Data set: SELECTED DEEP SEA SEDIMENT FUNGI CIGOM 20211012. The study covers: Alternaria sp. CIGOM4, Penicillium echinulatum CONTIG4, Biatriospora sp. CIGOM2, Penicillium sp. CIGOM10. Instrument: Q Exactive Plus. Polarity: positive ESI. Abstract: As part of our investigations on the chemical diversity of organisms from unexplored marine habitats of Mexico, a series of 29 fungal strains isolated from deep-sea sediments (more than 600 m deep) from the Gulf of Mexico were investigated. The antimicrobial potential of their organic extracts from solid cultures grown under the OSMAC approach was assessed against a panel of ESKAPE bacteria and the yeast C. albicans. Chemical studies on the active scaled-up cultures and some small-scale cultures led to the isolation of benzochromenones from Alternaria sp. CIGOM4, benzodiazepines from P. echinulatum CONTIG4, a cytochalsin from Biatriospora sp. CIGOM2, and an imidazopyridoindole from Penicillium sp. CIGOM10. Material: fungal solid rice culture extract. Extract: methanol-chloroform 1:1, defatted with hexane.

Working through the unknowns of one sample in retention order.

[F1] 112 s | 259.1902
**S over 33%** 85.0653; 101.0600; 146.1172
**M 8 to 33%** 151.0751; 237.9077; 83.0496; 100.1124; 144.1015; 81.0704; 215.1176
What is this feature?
Small ions: 101.0600 C5H9O2+, 100.1124 C6H14N+, 85.0653 C5H9O+, 83.0496 C5H7O+, 81.0704 C6H9+.

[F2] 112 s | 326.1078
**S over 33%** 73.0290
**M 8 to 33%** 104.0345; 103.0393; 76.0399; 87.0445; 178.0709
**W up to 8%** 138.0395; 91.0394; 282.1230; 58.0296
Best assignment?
Small ions: 104.0345 C3H6NO3+, 103.0393 C4H7O3+, 91.0394 C3H7O3+, 87.0445 C4H7O2+.

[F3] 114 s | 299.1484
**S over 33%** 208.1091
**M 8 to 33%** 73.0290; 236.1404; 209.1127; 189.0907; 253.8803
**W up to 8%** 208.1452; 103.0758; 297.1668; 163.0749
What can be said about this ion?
Tentative composition C15H23O6+.
Peaks:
m/z 73.0290 C3H5O2+
m/z 103.0758 C5H11O2+ (C10H12O4 lost)
m/z 163.0749 C10H11O2+ (C5H12O4 lost)
m/z 189.0907 C12H13O2+ (C3H10O4 lost)
m/z 208.1091 C12H16O3+•
m/z 236.1404 C14H20O3+•

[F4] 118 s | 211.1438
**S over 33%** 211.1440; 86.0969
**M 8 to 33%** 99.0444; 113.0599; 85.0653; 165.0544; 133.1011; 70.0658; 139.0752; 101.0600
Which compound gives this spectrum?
Tentatively Cyclo(proline-leucine), CC(C)CC1NC(=O)C2CCCN2C1=O or a related isomer (C11H18N2O2, [M+H]+). Class: Carboxylic acids and derivatives.
Peaks:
m/z 70.0658 C4H8N+ (C7H11NO2 lost)
m/z 85.0653 C5H9O+ (C6H10N2O lost)
m/z 86.0969 C5H12N+ (C6H7NO2 lost)
m/z 99.0444 C5H7O2+ (C6H12N2 lost)
m/z 101.0600 C5H9O2+ (C6H10N2 lost)
m/z 113.0599 C6H9O2+ (C5H10N2 lost)
m/z 133.1011 C10H13+ (CH6N2O2 lost)
m/z 139.0752 C8H11O2+ (C3H8N2 lost)
m/z 211.1440 C11H19N2O2+ precursor

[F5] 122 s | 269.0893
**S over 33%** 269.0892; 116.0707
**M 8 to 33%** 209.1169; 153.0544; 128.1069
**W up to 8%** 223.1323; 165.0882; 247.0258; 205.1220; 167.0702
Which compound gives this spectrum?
C13H14N2NaO3+; most likely C13H14N2O3 as [M+Na]+. No structure assigned. Another ion of the same compound would help confirm this.
Peaks:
m/z 116.0707 C5H10NO2+ (C8H4NNaO lost)
m/z 153.0544 C8H9O3+ (C5H5N2Na lost)
m/z 167.0702 C9H11O3+ (C4H3N2Na lost)
m/z 269.0892 C13H14N2NaO3+ precursor

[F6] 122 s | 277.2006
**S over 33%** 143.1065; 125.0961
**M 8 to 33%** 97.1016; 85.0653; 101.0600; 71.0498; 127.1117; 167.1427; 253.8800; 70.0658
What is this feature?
Small ions: 143.1065 C8H15O2+, 127.1117 C8H15O+, 101.0600 C5H9O2+, 97.1016 C7H13+, 85.0653 C5H9O+.

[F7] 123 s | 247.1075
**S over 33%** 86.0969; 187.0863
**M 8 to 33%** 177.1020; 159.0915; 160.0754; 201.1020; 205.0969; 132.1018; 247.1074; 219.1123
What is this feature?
C13H15N2O3+; most likely C13H14N2O3 as [M+H]+. No structure assigned.
Peaks:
m/z 159.0915 C10H11N2+ (C3H4O3 lost)
m/z 160.0754 C10H10NO+ (C3H5NO2 lost)
m/z 177.1020 C10H13N2O+ (C3H2O2 lost)
m/z 187.0863 C11H11N2O+ (C2H4O2 lost)
m/z 201.1020 C12H13N2O+ (CH2O2 lost)
m/z 205.0969 C11H13N2O2+ (C2H2O lost)
m/z 219.1123 C12H15N2O2+ (CO lost)
m/z 247.1074 C13H15N2O3+ precursor
Structure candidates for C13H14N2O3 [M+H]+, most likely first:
CC(=O)C(=O)NCCc1c[nH]c2ccc(O)cc12 (in silico), p=0.07
CC(=O)N(C=O)CCc1c[nH]c2ccc(O)cc12 (in silico), p=0.07
none of these, p=0.86

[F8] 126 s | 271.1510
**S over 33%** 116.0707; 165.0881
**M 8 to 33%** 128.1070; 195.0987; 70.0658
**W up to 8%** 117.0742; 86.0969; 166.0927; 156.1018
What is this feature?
Small ions: 128.1070 C7H14NO+.

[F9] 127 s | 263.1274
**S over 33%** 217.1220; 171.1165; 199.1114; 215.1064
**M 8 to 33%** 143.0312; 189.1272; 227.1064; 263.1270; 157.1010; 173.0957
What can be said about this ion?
C15H19O4+; most likely C15H18O4 as [M+H]+. No structure assigned.
Peaks:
m/z 157.1010 C12H13+ (C3H6O4 lost)
m/z 171.1165 C13H15+ (C2H4O4 lost)
m/z 173.0957 C12H13O+ (C3H6O3 lost)
m/z 189.1272 C13H17O+ (C2H2O3 lost)
m/z 199.1114 C14H15O+ (CH2O2 + H2O lost)
m/z 215.1064 C14H15O2+ (CH4O2 lost)
m/z 217.1220 C14H17O2+ (CH2O2 lost)
m/z 227.1064 C15H15O2+ (2 H2O lost)
m/z 263.1270 C15H19O4+ precursor

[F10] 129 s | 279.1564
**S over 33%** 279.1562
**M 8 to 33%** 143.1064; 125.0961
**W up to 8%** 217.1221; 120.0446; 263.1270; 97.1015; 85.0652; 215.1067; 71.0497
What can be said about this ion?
C14H24NaO4+; most likely C14H24O4 as [M+Na]+. No structure assigned. Another ion of the same compound would help confirm this.
Peaks:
m/z 71.0497 C4H7O+
m/z 85.0652 C5H9O+ (C9H15NaO3 lost)
m/z 97.1015 C7H13+ (C7H11NaO4 lost)
m/z 125.0961 C8H13O+ (C6H11NaO3 lost)
m/z 143.1064 C8H15O2+ (C6H9NaO2 lost)
m/z 279.1562 C14H24NaO4+ precursor

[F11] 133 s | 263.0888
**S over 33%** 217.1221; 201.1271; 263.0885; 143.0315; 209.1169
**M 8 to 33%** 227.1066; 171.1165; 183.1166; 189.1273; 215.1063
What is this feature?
Unknown.

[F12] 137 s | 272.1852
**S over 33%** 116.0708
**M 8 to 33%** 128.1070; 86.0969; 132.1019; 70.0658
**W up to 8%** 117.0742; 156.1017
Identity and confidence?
C14H26NO4+; most likely C14H25NO4 as [M+H]+. No structure assigned. Class: Carboxylic acids and derivatives.
Peaks:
m/z 70.0658 C4H8N+
m/z 86.0969 C5H12N+ (C9H14O4 lost)
m/z 116.0708 C5H10NO2+ (C9H16O2 lost)
m/z 128.1070 C7H14NO+ (C7H12O3 lost)
m/z 132.1019 C6H14NO2+ (C8H12O2 lost)

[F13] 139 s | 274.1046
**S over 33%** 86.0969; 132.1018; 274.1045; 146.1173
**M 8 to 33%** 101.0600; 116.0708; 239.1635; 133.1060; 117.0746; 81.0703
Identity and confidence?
[M+Na]+ of C13H17NO4, probably CCOC(=O)C(Cc1ccc(O)cc1)NC(C)=O. Another ion of the same compound would help confirm this.
Peaks:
m/z 81.0703 C6H9+ (C7H8NNaO4 lost)
m/z 86.0969 C5H12N+ (C8H5NaO4 lost)
m/z 101.0600 C5H9O2+ (C8H8NNaO2 lost)
m/z 116.0708 C5H10NO2+ (C8H7NaO2 lost)
m/z 132.1018 C6H14NO2+ (C7H3NaO2 lost)
m/z 274.1045 C13H17NNaO4+ precursor

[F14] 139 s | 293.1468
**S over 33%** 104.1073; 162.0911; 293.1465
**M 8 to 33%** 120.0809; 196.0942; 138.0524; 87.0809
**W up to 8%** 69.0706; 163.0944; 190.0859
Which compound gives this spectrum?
C13H22N2NaO4+; most likely C13H22N2O4 as [M+Na]+. No structure assigned. Class: Carboxylic acids and derivatives. A better scan would help confirm this.
Peaks:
m/z 69.0706 C5H9+
m/z 87.0809 C5H11O+
m/z 104.1073 C5H14NO+ (C8H8NNaO3 lost)
m/z 120.0809 C8H10N+ (C5H12NNaO4 lost)
m/z 138.0524 C5H9NNaO2+ (C8H13NO2 lost)
m/z 162.0911 C10H12NO+ (C3H10NNaO3 lost)
m/z 190.0859 C11H12NO2+ (C2H10NNaO2 lost)
m/z 196.0942 C8H15NNaO3+ (C5H7NO lost)
m/z 293.1465 C13H22N2NaO4+ precursor

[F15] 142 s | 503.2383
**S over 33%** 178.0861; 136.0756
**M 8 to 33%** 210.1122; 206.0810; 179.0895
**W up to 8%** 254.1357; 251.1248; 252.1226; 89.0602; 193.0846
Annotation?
[2M+H]+ of C13H17NO4, probably CCOC(=O)C(Cc1ccc(O)cc1)NC(C)=O. Another ion of the same compound would help confirm this.
Peaks:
m/z 89.0602 C4H9O2+
m/z 136.0756 C8H10NO+ tyrosine immonium
m/z 178.0861 C10H12NO2+ (piece *C(Cc1ccc(O)cc1)NC(C)=O)
m/z 206.0810 C11H12NO3+
m/z 210.1122 C11H16NO3+
m/z 251.1248 C9H19N2O6+
m/z 252.1226 C13H18NO4+

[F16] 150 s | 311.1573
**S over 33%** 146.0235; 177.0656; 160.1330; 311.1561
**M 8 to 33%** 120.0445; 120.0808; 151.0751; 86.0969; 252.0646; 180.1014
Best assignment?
Small ions: 160.1330 C8H18NO2+, 120.0808 C8H10N+, 86.0969 C5H12N+.

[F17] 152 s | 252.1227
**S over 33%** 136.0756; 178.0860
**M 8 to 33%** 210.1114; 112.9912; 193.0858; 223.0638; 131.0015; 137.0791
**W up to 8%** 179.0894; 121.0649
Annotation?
[M+H]+ of C13H17NO4, probably CCOC(=O)C(Cc1ccc(O)cc1)NC(C)=O. Class: Carboxylic acids and derivatives.
Peaks:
m/z 121.0649 C8H9O+ (C5H9NO3 lost)
m/z 136.0756 C8H10NO+ tyrosine immonium
m/z 178.0860 C10H12NO2+ (piece *C(Cc1ccc(O)cc1)NC(C)=O)
m/z 193.0858 C11H13O3+ (piece *C(Cc1ccc(O)cc1)C(=O)OCC)
Structure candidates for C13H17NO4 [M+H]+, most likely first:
CCOC(=O)C(Cc1ccc(O)cc1)NC(C)=O, p=0.79
none of these, p=0.21

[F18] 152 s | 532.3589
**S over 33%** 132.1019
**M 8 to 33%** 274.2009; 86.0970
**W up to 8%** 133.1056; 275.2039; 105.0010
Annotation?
Tentative composition C26H50N3O8+.
Peaks:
m/z 86.0970 C5H12N+
m/z 132.1019 C6H14NO2+
m/z 274.2009 C14H28NO4+

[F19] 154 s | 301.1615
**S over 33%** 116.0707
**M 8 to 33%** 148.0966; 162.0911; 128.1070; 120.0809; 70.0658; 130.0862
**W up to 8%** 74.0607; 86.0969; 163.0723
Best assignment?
Small ions: 162.0911 C10H12NO+, 148.0966 C6H14NO3+, 130.0862 C6H12NO2+, 128.1070 C7H14NO+.

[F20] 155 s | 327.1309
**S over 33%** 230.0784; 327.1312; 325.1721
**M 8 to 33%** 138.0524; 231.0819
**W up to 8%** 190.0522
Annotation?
Tentatively CC(=O)NC(Cc1ccccc1)C(=O)N1CCCC1C(=O)O or a related isomer (C16H20N2O4, [M+Na]+). Class: Carboxylic acids and derivatives.
Peaks:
m/z 138.0524 C5H9NNaO2+ (C11H11NO2 lost)
m/z 230.0784 C11H13NNaO3+ (C5H7NO lost)
m/z 327.1312 C16H20N2NaO4+ precursor
Structure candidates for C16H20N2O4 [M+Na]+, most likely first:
CC(=O)NC(Cc1ccccc1)C(=O)N1CCCC1C(=O)O, p=0.69
none of these, p=0.31

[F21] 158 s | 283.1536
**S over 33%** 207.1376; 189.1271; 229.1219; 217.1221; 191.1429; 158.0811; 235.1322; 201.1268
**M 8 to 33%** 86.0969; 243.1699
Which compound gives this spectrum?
Mass differences fit 3 H2O to 229.1219. Small ions: 86.0969 C5H12N+.

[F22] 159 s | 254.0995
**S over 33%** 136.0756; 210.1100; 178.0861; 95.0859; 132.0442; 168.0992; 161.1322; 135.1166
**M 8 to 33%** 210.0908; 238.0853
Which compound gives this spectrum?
C10H17NNaO5+; most likely C10H17NO5 as [M+Na]+. No structure assigned. Class: Carboxylic acids and derivatives. Another ion of the same compound would help confirm this.
Peaks:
m/z 95.0859 C7H11+ (C3H6NNaO5 lost)
m/z 132.0442 C8H6NO+ (C2H11NaO4 lost)
m/z 136.0756 C8H10NO+ (C2H7NaO4 lost)
m/z 168.0992 C7H15NNaO2+ (C3H2O3 lost)
m/z 178.0861 C10H12NO2+ (H5NaO3 lost)
m/z 210.1100 C9H17NNaO3+ (CO2 lost)

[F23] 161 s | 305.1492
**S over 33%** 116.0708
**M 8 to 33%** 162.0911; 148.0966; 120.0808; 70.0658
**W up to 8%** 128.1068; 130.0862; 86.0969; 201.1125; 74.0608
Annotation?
[M+H]+ of C16H20N2O4; probably CC(=O)NC(Cc1ccccc1)C(=O)N1CCCC1C(=O)O or a near isomer. Class: Carboxylic acids and derivatives.
Peaks:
m/z 70.0658 C4H8N+
m/z 86.0969 C5H12N+
m/z 116.0708 C5H10NO2+ (C11H11NO2 lost)
m/z 120.0808 C8H10N+ (C8H11NO4 lost)
m/z 128.1068 C7H14NO+ (C9H7NO3 lost)
m/z 130.0862 C6H12NO2+ (C10H9NO2 lost)
m/z 148.0966 C6H14NO3+ (C10H7NO lost)
m/z 162.0911 C10H12NO+ (C6H9NO3 lost)
m/z 201.1125 C10H17O4+ (C6H4N2 lost)
Structure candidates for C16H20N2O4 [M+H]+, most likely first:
CC(=O)NC(Cc1ccccc1)C(=O)N1CCCC1C(=O)O, p=0.73
none of these, p=0.27

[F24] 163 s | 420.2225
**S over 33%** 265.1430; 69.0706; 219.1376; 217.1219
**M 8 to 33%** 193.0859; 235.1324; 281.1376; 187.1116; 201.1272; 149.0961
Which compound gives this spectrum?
Tentative composition C19H34NO9+.
Peaks:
m/z 69.0706 C5H9+
m/z 149.0961 C10H13O+
m/z 187.1116 C13H15O+
m/z 193.0859 C11H13O3+
m/z 201.1272 C14H17O+
m/z 217.1219 C14H17O2+
m/z 219.1376 C14H19O2+

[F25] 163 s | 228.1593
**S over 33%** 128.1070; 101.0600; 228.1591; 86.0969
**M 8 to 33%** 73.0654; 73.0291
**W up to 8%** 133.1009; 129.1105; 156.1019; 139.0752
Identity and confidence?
C12H22NO3+; most likely C12H21NO3 as [M+H]+. No structure assigned. Class: Carboxylic acids and derivatives.
Peaks:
m/z 73.0291 C3H5O2+ (C9H17NO lost)
m/z 73.0654 C4H9O+ (C8H13NO2 lost)
m/z 86.0969 C5H12N+ (C7H10O3 lost)
m/z 101.0600 C5H9O2+ (C7H13NO lost)
m/z 128.1070 C7H14NO+ (C5H8O2 lost)
m/z 133.1009 C10H13+ (C2H9NO3 lost)
m/z 139.0752 C8H11O2+ (C4H11NO lost)
m/z 156.1019 C8H14NO2+ (C4H8O lost)
m/z 228.1591 C12H22NO3+ precursor

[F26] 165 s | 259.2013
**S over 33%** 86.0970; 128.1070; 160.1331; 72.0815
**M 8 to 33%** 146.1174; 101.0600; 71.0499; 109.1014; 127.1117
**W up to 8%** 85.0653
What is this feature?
C13H27N2O3+; most likely C13H26N2O3 as [M+H]+. No structure assigned. Class: Carboxylic acids and derivatives. A better scan would help confirm this.
Peaks:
m/z 71.0499 C4H7O+ (C9H20N2O2 lost)
m/z 72.0815 C4H10N+ (C9H17NO3 lost)
m/z 85.0653 C5H9O+ (C8H18N2O2 lost)
m/z 86.0970 C5H12N+ (C8H15NO3 lost)
m/z 101.0600 C5H9O2+ (C8H18N2O lost)
m/z 109.1014 C8H13+ (C5H14N2O3 lost)
m/z 127.1117 C8H15O+ (C5H12N2O2 lost)
m/z 128.1070 C7H14NO+ (C6H13NO2 lost)
m/z 146.1174 C7H16NO2+ (C6H11NO lost)
m/z 160.1331 C8H18NO2+ (C5H9NO lost)

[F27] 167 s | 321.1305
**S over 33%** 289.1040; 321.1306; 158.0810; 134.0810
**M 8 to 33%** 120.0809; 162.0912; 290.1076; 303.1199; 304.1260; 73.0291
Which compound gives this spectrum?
Mass differences fit H2O to 303.1199, CH4O to 289.1040. Small ions: 162.0912 C10H12NO+, 158.0810 C7H12NO3+, 134.0810 C5H12NO3+, 120.0809 C8H10N+.

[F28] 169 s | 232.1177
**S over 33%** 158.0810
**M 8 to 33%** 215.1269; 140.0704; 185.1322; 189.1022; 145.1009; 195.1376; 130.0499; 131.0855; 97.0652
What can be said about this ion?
Tentative composition C10H18NO5+.
Peaks:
m/z 97.0652 C6H9O+ (C4H9NO4 lost)
m/z 130.0499 C5H8NO3+ (C5H10O2 lost)
m/z 140.0704 C7H10NO2+ (C3H8O3 lost)
m/z 158.0810 C7H12NO3+ (C3H6O2 lost)

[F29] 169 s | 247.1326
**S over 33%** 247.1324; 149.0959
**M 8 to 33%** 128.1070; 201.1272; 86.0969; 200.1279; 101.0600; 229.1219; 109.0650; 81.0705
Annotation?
Mass differences fit H2O to 229.1219, CH2O2 to 201.1272. Small ions: 149.0959 C10H13O+, 128.1070 C7H14NO+, 109.0650 C7H9O+, 101.0600 C5H9O2+, 86.0969 C5H12N+, 81.0705 C6H9+.

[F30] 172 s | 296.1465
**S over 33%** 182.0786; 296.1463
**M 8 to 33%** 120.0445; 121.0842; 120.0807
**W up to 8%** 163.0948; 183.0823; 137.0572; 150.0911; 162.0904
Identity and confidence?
Tentative composition C13H23NNaO5+.
Peaks:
m/z 120.0445 C7H6NO+ (C6H17NaO4 lost)
m/z 120.0807 C8H10N+ (C5H13NaO5 lost)
m/z 137.0572 C6H10NaO2+ (C7H13NO3 lost)
m/z 150.0911 C9H12NO+ (C4H11NaO4 lost)
m/z 182.0786 C7H13NNaO3+ (C6H10O2 lost)
m/z 296.1463 C13H23NNaO5+ precursor
